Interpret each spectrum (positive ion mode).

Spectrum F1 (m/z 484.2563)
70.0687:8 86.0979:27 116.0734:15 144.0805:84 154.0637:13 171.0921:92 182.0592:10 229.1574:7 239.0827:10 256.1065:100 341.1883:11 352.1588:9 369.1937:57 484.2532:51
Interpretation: By mass alone: 144.0805 C10H10N+. No formula scored well. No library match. Retention 15.0 min.

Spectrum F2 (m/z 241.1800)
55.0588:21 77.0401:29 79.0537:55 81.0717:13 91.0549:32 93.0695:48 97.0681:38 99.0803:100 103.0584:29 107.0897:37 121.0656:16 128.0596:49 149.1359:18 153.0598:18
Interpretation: Tentative composition C14H25O3+. Retention 15.0 min.
Fragment ions: 79.0537 = C6H7+ (loss of C8H18O3) | 91.0549 = C7H7+ (loss of C7H18O3) | 93.0695 = C7H9+ (loss of C7H16O3) | 99.0803 = C6H11O+ (loss of C8H14O2) | 121.0656 = C8H9O+ (loss of C6H16O2)

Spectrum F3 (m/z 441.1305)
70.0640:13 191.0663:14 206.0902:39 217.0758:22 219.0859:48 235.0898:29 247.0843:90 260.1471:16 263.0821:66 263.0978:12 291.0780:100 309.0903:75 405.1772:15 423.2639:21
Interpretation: Precursor loses C5H8O4 to 309.0903. By mass alone: 70.0640 C4H8N+. No formula scored well. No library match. Retention 15.0 min.

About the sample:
Source given for the study: vinegar
Mass spectrometer: Agilent 5977B,  TripleTOF5600
Material: commercial vinegar
Study: Comprehensive Metabolomic Comparison of Five Cereal Vinegars Using Non-Targeted and Chemical Isotope Labeling LC-MS Analysis
Repository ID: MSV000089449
